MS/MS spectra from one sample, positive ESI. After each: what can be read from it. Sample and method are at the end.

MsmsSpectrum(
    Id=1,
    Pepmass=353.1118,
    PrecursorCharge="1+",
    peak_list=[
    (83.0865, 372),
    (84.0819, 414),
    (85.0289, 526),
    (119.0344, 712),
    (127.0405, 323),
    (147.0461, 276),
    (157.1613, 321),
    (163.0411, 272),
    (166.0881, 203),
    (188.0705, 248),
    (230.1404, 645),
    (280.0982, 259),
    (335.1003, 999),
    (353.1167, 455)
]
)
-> Losses from the precursor: H2O to 335.1003. Fragments with one fitting formula: 85.0289 C4H5O2+, 83.0865 C6H11+. RT 2.7 min.

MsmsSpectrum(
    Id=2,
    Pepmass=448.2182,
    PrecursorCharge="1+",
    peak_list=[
    (145.1014, 259, "C11H13+"),
    (163.1120, 819, "C11H15O+"),
    (173.0964, 481, "C12H13O+"),
    (181.1226, 220, "C11H17O2+"),
    (187.1120, 194, "C13H15O+"),
    (191.1069, 218, "C12H15O2+"),
    (205.1226, 157, "C13H17O2+"),
    (215.1071, 267, "C14H15O2+"),
    (227.1282, 187, "C12H19O4+"),
    (233.1176, 604, "C14H17O3+"),
    (251.1279, 222, "C14H19O4+"),
    (287.0549, 999),
    (288.0583, 149),
    (350.1690, 150)
]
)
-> Ion C20H34NO10+, likely [M+NH4]+ of C20H30O10; structure open. Estimated probability 0.79. RT 2.6 min.
Possible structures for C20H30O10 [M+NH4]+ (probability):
  CC(C=CC(=O)O)=CC=CCC(OC1OC(CO)C(O)C(O)C1O)C(C)CC(=O)O (44%)
  none of these (56%)

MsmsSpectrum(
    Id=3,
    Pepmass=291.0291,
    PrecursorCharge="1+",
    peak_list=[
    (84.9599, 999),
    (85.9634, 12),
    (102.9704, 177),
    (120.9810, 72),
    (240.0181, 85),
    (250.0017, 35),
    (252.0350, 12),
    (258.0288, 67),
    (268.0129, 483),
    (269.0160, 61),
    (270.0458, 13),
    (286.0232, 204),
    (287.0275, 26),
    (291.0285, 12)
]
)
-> Likely calcium adduct ion: CaC11H11N2O5+. Estimated probability 0.65. RT 2.6 min.

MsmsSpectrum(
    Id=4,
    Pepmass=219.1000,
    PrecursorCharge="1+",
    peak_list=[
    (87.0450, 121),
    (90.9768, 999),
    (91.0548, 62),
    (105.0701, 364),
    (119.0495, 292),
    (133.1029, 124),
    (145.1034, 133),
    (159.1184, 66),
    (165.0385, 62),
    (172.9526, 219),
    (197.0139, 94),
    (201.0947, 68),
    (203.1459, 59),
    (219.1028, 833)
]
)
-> Fragments with one fitting formula: 105.0701 C8H9+, 91.0548 C7H7+, 87.0450 C4H7O2+. RT 2.6 min.

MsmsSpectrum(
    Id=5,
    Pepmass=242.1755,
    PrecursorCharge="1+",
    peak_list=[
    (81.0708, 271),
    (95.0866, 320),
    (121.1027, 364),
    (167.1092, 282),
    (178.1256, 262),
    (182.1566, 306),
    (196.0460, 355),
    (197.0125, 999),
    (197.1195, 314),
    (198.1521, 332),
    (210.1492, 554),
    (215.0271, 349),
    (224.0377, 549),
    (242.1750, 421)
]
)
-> Tentative composition C13H24NO3+. Some main peaks are unassigned, so the spectrum may be mixed. RT 2.6 min.

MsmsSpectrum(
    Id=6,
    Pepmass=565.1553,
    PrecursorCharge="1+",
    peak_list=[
    (130.0501, 250),
    (166.0501, 126),
    (177.0331, 999),
    (194.0451, 276),
    (288.0649, 129),
    (306.0752, 298, "C15H14O7+•"),
    (353.0657, 195, "C19H13O7+"),
    (379.0828, 145),
    (383.0772, 211, "C20H15O8+"),
    (391.0818, 130),
    (419.0988, 142, "C20H19O10+"),
    (493.1142, 129, "C26H21O10+ (H8O4 lost)"),
    (511.1237, 177, "C26H23O11+ (3 H2O lost)"),
    (529.1364, 197, "C26H25O12+ (2 H2O lost)")
]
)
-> Likely O=c1cc(-c2ccc(O)cc2)oc2c(C3OC(CO)C(O)C(O)C3O)c(O)c(C3OC(CO)C(O)C3O)c(O)c12 or a close isomer (C26H28O14, [M+H]+). This scan alone may not settle the call. Estimated probability 0.85. RT 2.6 min.
Possible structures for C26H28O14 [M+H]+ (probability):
  Schaftoside, O=c1cc(-c2ccc(O)cc2)oc2c(C3OCC(O)C(O)C3O)c(O)c(C3OC(CO)C(O)C(O)C3O)c(O)c12 (8%)
  Isoschaftoside, O=c1cc(-c2ccc(O)cc2)oc2c(C3OC(CO)C(O)C(O)C3O)c(O)c(C3OCC(O)C(O)C3O)c(O)c12 (8%)
  O=c1cc(-c2ccc(O)cc2)oc2c(C3OC(CO)C(O)C(O)C3O)c(O)c(C3OC(CO)C(O)C3O)c(O)c12 (3%)
  none of these (81%)

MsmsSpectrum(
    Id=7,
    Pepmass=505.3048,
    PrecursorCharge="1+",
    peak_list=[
    (86.0967, 107, "C5H12N+"),
    (136.0776, 139),
    (163.0394, 79, "C9H7O3+"),
    (166.0504, 81, "C8H8NO3+"),
    (177.0575, 110, "C13H7N+•"),
    (183.1523, 50),
    (194.0449, 102, "C9H8NO4+"),
    (224.0591, 62),
    (229.1550, 999, "C11H21N2O3+"),
    (230.1582, 122),
    (249.1602, 73, "C14H21N2O2+"),
    (350.1749, 53),
    (359.1701, 69, "C18H23N4O4+"),
    (463.2541, 75, "C23H35N4O6+ (C3H6 lost)")
]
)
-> Ion C26H41N4O6+, likely [M+H]+ of C26H40N4O6; structure open. This scan alone may not settle the call. Estimated probability 0.74. RT 2.6 min.
Possible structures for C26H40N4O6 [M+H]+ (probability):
  CCC(C)C(NC(=O)C1CCCN1C(=O)C(NC(=O)C(N)Cc1ccc(O)cc1)C(C)CC)C(=O)O (27%)
  none of these (73%)

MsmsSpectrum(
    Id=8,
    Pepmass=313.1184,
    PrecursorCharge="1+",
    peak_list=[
    (93.0701, 65, "C7H9+"),
    (121.0650, 999, "C8H9O+"),
    (122.0683, 103),
    (148.0756, 51, "C9H10NO+"),
    (166.0504, 50, "C8H8NO3+"),
    (193.0611, 301, "C9H9N2O3+"),
    (194.0647, 38),
    (248.0042, 51),
    (254.1752, 176),
    (285.1235, 39),
    (291.9931, 92),
    (296.1859, 77),
    (296.2220, 111),
    (313.1181, 371, "precursor")
]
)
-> Ion C17H17N2O4+, likely [M+H]+ of C17H16N2O4; structure open. This scan alone may not settle the call. Estimated probability 0.81. RT 2.6 min.
Possible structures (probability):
  O=C1COc2cc(C(=O)NC3CCCc4occc43)ccc2N1 as [M+H]+ (9%)
  Miraxanthin-III, O=C(O)C1=CC(=CC=NCCc2ccc(O)cc2)CC(C(=O)O)N1 as [M+H-H2O]+ (4%)
  O=C(C=Cc1ccc([N+](=O)[O-])cc1)NCCc1ccc(O)cc1 as [M+H]+ (3%)
  none of these (84%)

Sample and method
Source: Zea mays
Acquired on: Q-Exactive
Preparation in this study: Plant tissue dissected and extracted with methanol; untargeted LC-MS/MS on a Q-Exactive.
Treatment: untreated control
Material: corn plant tissue
Extract: methanol
Data set: Corn-Bacillus Interaction V
